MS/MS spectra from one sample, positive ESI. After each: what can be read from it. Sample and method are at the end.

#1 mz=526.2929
91.0550 [157](C7H7+) 98.9850 [117](H4O4P+) 105.0711 [185] 119.0855 [155](C9H11+)
131.0842 [165] 145.1018 [255](C11H13+) 354.2793 [334](C24H36NO+) 385.2746 [999](C25H37O3+)
386.2795 [293] 481.2345 [321](C25H38O7P+)
Interpretation: Best ion formula, uncertain: C27H45NO7P+. Likely class: Glycerophospholipids. RT = 6.3 min

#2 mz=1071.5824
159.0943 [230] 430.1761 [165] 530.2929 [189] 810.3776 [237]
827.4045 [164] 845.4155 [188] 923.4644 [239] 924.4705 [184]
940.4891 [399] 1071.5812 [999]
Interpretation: Best ion formula, uncertain: C50H79N12O14+. RT = 4.2 min

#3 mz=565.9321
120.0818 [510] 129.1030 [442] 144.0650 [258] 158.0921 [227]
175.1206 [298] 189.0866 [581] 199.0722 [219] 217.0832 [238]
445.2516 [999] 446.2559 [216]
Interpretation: Small ions: 158.0921 C6H12N3O2+, 144.0650 C6H10NO3+, 129.1030 C6H13N2O+. No confident formula. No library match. RT = 3.0 min

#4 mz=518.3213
104.1074 [129](C5H14NO+) 146.9820 [683](C2H5NaO4P+) 164.9917 [55](C2H7NaO5P+) 184.0734 [705]
240.0991 [77] 313.2732 [999](C19H37O3+) 314.2759 [176] 459.2473 [547](C21H41NaO7P+)
460.2505 [110] 518.3212 [152](C24H50NNaO7P+ (precursor))
Interpretation: Probably LPC 16:0, C24H50NO7P, as [M+Na]+. RT = 6.4 min

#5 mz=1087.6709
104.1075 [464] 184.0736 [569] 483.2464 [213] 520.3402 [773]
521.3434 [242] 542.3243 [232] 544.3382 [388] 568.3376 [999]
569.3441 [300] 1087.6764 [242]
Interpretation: Composition C56H101N2O14P2+; not identified further. A better scan would help confirm this. Much of the strong signal is not assigned to this ion. RT = 6.4 min

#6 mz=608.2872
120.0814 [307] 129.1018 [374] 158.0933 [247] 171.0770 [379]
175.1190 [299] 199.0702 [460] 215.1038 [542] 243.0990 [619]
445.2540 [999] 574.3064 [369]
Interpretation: Small ions: 120.0814 C8H10N+. Commonly read as 120.0814 (phenylalanine immonium), though other structures fit. No confident formula. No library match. RT = 3.1 min

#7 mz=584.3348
104.1049 [100] 125.0011 [98] 184.0732 [999](C5H15NO4P+) 185.0751 [104]
185.1326 [33] 523.2427 [52] 531.2906 [33] 566.3207 [151]
567.3280 [84] 568.3375 [57]
Interpretation: A weak lead: PC 22:5, C30H50NO8P, [M+H]+. A better scan would help confirm this. RT = 5.4 min

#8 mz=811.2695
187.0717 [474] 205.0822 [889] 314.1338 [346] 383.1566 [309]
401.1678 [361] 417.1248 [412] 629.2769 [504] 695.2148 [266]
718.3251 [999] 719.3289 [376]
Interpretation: No confident formula. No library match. RT = 3.0 min

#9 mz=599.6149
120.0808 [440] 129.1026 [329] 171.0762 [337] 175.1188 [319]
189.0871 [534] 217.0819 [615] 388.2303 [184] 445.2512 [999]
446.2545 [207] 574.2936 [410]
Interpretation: Small ions: 171.0762 C7H11N2O3+, 129.1026 C6H13N2O+, 120.0808 C8H10N+. Commonly read as 120.0808 (phenylalanine immonium), though other structures fit. No confident formula. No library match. RT = 2.9 min

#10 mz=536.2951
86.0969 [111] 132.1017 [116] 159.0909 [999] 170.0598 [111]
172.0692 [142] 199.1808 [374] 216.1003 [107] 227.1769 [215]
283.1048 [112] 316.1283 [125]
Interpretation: Small ions: 86.0969 C5H12N+. No confident formula. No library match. RT = 4.2 min

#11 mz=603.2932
98.9838 [260](H4O4P+) 105.0695 [253](C8H9+) 119.0850 [237](C9H11+) 133.1015 [267](C10H13+)
147.1138 [280] 155.0104 [999](C3H8O5P+) 189.1642 [246](C14H21+) 203.1781 [252]
269.2270 [380](C20H29+) 287.2355 [504]
Interpretation: Best ion formula, uncertain: C29H48O11P+. RT = 6.2 min

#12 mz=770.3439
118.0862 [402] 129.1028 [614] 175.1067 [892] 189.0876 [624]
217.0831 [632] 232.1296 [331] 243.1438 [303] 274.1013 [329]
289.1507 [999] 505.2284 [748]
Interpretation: Small ions: 129.1028 C6H13N2O+, 118.0862 C5H12NO2+. No confident formula. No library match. RT = 3.2 min

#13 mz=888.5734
104.1067 [209](C5H14NO+) 146.9819 [248] 184.0732 [390](C5H15NO4P+) 339.2870 [210]
485.2642 [884](C25H42O7P+) 486.2679 [191] 533.2548 [205](C28H40NO7P+•) 544.3369 [999]
545.3403 [193] 592.3372 [325]
Interpretation: A weak lead: PC 42:9;O2, C50H82NO10P, [M+H]+. RT = 6.6 min

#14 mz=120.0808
77.0391 [87](C6H5+) 91.0553 [254](C7H7+) 102.0458 [50] 103.0545 [999](C8H7+)
104.0604 [128] 117.0555 [33] 118.0639 [146] 120.0804 [213](C8H10N+ (precursor))
Interpretation: Composition C8H10N+; not identified further. A better scan would help confirm this. RT = 0.5 min

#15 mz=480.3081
99.0798 [129](C6H11O+) 107.0840 [94] 111.1142 [67] 135.1170 [82](C10H15+)
153.1347 [80] 184.0719 [184] 216.9787 [92] 308.2915 [189]
339.2882 [999](C21H39O3+) 340.2913 [246]
Interpretation: Composition C23H47NO7P+; not identified further. Likely class: Glycerophospholipids. A better scan would help confirm this. RT = 6.5 min

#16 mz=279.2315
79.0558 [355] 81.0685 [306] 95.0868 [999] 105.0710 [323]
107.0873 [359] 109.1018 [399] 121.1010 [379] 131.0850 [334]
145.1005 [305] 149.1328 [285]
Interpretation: Composition C18H31O2+; not identified further. A better scan would help confirm this. RT = 6.5 min

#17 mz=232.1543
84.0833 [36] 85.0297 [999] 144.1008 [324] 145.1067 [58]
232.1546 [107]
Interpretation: Composition C11H22NO4+; not identified further. A better scan would help confirm this. RT = 0.7 min

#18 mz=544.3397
104.1075 [102](C5H14NO+) 146.9825 [86] 184.0737 [999](C5H15NO4P+) 185.0773 [52]
337.2735 [61](C21H37O3+) 483.2488 [581] 484.2518 [153] 526.3298 [44](C28H49NO6P+)
542.3210 [72] 544.3401 [114](C28H51NO7P+ (precursor))
Interpretation: Probably LPC 20:4, C28H50NO7P, as [M+H]+. RT = 6.3 min

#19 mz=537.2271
135.0806 [547](C9H11O+) 136.0852 [51] 173.0957 [269](C12H13O+) 177.0327 [95]
209.1167 [999](C12H17O3+) 210.1201 [175] 218.0465 [64] 223.0776 [50]
249.0945 [77](C14H17O2S+) 537.2258 [83](C26H37N2O8S+ (precursor))
Interpretation: C26H37N2O8S+; most likely C26H36N2O8S as [M+H]+. No structure assigned. RT = 3.9 min.
Ranked candidates for C26H36N2O8S [M+H]+: 0.16 CC(C)(c1ccc(OCC(O)CO)cc1)c1ccc(OCC(O)CSCC(N)C(=O)NCC(=O)O)cc1 (in silico); 0.84 something else

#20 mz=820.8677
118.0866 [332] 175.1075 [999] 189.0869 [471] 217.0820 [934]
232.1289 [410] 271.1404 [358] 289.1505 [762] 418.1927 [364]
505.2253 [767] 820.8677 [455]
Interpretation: Small ions: 118.0866 C5H12NO2+. No confident formula. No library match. RT = 3.1 min

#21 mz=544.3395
104.1076 [169](C5H14NO+) 124.9997 [60](C2H6O4P+) 184.0733 [999](C5H15NO4P+) 185.0762 [53]
483.2479 [109] 484.2514 [40] 526.3289 [34] 544.3391 [107](C28H51NO7P+ (precursor))
Interpretation: Probably LPC 20:4, C28H50NO7P, as [M+H]+. RT = 6.3 min

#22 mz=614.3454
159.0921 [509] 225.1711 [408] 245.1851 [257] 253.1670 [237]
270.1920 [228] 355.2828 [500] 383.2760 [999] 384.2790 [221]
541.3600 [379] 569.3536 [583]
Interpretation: Small ions: 159.0921 C10H11N2+. Commonly read as 159.0921 (tryptophan immonium), though other structures fit. No confident formula. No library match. RT = 4.0 min

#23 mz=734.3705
155.0807 [203](C7H11N2O2+) 166.0891 [64] 201.1205 [138] 229.1221 [145](C15H17O2+)
242.1134 [139](C10H16N3O4+) 253.1179 [266](C12H17N2O4+) 310.1402 [58] 389.1800 [130]
407.1916 [999] 408.1995 [181]
Interpretation: Best ion formula, uncertain: C34H52N7O11+. RT = 3.6 min

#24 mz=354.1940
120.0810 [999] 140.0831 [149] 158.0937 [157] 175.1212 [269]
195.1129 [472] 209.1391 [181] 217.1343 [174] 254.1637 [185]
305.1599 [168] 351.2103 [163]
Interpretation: Small ions: 120.0810 C8H10N+. Commonly read as 120.0810 (phenylalanine immonium), though other structures fit. No confident formula. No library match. RT = 3.3 min

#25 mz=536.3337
86.0981 [71] 104.1088 [96] 125.0004 [53](C2H6O4P+) 184.0730 [999](C5H15NO4P+)
185.0787 [47] 335.2599 [32] 500.3062 [42] 501.3114 [38]
518.3210 [252] 519.3225 [148]
Interpretation: Probably PC 18:1, C26H50NO8P, as [M+H]+. A better scan would help confirm this. RT = 5.3 min

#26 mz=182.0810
91.0551 [999](C7H7+ benzyl/tropylium) 91.0799 [83] 95.0501 [587](C6H7O+ (*c1ccc(O)cc1)) 96.0536 [112]
107.0482 [97] 117.0584 [112] 118.0660 [126](C8H8N+) 119.0497 [920](C8H7O+)
123.0446 [500](C7H7O2+) 136.0762 [260](C8H10NO+ tyrosine immonium)
Interpretation: Likely Tyrosine, NC(Cc1ccc(O)cc1)C(=O)O (C9H11NO3, [M+H]+). Likely class: Carboxylic acids and derivatives. A better scan would help confirm this. RT = 0.4 min.
Ranked candidates for C9H11NO3 [M+H]+: 0.85 Tyrosine, NC(Cc1ccc(O)cc1)C(=O)O; 0.15 something else

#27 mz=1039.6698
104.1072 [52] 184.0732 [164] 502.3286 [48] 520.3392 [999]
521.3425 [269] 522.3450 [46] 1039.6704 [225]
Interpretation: Best ion formula, uncertain: C52H101N2O14P2+. Much of the strong signal is not assigned to this ion. RT = 6.3 min

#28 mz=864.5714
104.1075 [142](C5H14NO+) 485.2627 [648] 486.2664 [145] 544.3360 [999]
545.3394 [273] 546.3429 [49]
Interpretation: Best ion formula, uncertain: C48H83NO10P+. A better scan would help confirm this. RT = 6.7 min

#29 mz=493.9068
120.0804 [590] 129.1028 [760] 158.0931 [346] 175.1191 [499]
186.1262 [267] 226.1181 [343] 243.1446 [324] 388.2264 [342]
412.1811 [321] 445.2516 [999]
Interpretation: Small ions: 129.1028 C6H13N2O+, 120.0804 C8H10N+. Commonly read as 120.0804 (phenylalanine immonium), though other structures fit. No confident formula. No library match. RT = 2.9 min

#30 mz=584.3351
104.1091 [170] 184.0726 [999](C5H15NO4P+) 355.1528 [57](C14H28O8P+) 391.2101 [59]
397.2057 [69] 523.2427 [127] 524.2544 [81] 558.0098 [89]
566.3167 [83] 567.3267 [65]
Interpretation: Best ion formula, uncertain: C30H51NO8P+. RT = 5.6 min

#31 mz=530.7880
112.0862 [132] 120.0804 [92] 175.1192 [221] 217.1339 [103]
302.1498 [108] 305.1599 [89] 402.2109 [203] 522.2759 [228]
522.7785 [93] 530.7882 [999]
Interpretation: Small ions: 120.0804 C8H10N+, 112.0862 C5H10N3+. Commonly read as 120.0804 (phenylalanine immonium), though other structures fit. No confident formula. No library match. RT = 3.3 min

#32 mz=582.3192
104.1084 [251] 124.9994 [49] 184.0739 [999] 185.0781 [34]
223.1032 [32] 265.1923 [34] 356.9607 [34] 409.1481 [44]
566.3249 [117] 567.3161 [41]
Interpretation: Best ion formula, uncertain: C28H50NNaO8P+. Likely class: Glycerophospholipids. This ion alone may not settle the call. RT = 5.5 min

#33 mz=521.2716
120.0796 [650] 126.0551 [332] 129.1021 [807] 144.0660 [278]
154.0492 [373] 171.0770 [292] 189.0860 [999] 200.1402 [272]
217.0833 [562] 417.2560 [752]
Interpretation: Small ions: 144.0660 C6H10NO3+, 126.0551 C6H8NO2+. No confident formula. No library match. RT = 3.0 min

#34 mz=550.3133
86.1020 [53] 104.1073 [139](C5H14NO+) 125.0010 [72] 159.1130 [48]
184.0737 [999](C5H15NO4P+) 202.1719 [49] 263.0278 [49] 295.2099 [46]
412.2113 [103](C17H35NO8P+) 534.3194 [52]
Interpretation: Best ion formula, uncertain: C26H49NO9P+. Likely class: Glycerophospholipids. RT = 4.9 min

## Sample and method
Species: Mus musculus
Mass spectrometer: impact
Material: caecum tissue
Method: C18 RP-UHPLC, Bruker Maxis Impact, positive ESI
Health: colorectal cancer
Extract: methanol-water (1:1)
Title: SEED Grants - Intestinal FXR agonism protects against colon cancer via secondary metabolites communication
Tags: SEED Grants, Mouse, GNPS, Metabolomics
MassIVE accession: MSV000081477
